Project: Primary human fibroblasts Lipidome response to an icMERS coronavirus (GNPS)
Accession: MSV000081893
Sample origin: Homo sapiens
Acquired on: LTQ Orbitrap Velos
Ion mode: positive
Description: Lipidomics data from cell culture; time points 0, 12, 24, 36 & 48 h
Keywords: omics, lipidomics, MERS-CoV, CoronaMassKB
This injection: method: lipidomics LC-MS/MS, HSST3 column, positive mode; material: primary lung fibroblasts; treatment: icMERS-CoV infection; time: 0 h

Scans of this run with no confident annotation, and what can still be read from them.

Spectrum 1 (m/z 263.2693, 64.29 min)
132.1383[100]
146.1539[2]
Best ion formula, uncertain: C14H35N2O2+.
Fragment ions: m/z 132.1383 C7H18NO+

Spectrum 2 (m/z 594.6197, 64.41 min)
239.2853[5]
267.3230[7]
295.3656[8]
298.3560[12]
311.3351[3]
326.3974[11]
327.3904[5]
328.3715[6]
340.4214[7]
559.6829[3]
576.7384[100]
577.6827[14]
Best ion formula, uncertain: C39H80NO2+. This scan alone may not settle the call.

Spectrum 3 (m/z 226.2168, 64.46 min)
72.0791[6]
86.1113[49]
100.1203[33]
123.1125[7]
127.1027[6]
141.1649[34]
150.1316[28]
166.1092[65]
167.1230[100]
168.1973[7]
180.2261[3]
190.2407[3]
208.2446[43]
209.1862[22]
Best ion formula, uncertain: C14H28NO+. This scan alone may not settle the call. Some main peaks are unassigned, so the spectrum may be mixed.

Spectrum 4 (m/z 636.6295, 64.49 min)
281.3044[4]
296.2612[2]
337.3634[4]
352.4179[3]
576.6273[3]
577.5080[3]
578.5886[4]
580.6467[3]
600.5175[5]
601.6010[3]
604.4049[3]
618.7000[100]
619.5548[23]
Best ion formula, uncertain: C41H82NO3+. This scan alone may not settle the call.

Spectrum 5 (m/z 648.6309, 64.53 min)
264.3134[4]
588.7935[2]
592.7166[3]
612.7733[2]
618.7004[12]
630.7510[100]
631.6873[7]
Composition C42H82NO3+; not identified further. This scan alone may not settle the call. Some main peaks are unassigned, so the spectrum may be mixed.

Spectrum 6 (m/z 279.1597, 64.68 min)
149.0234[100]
[M+H]+ of C16H22O4; a weak lead is Dibutyl phthalate, CCCCOC(=O)c1ccccc1C(=O)OCCCC or something close to it.
Ranked candidates for C16H22O4 [M+H]+: Dibutyl phthalate, CCCCOC(=O)c1ccccc1C(=O)OCCCC, p=0.52; Diisobutyl phthalate, CC(C)COC(=O)c1ccccc1C(=O)OCC(C)C, p=0.07; MEHP, CCCCC(CC)COC(=O)c1ccccc1C(=O)O, p=0.05; something else, p=0.36
Fragment ions: m/z 149.0234 C8H5O3+

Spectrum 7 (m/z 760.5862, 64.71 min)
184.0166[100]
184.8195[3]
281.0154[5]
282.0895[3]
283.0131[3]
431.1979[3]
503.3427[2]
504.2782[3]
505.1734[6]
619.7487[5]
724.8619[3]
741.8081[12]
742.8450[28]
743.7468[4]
Probably PC 34:1, C42H82NO8P, as [M+H]+.
Fragment ions: m/z 184.0166 C7H7NO3P+

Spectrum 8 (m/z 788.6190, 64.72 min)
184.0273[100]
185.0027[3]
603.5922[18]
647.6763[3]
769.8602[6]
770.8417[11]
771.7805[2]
Best ion formula, uncertain: C44H87NO8P+. This scan alone may not settle the call.
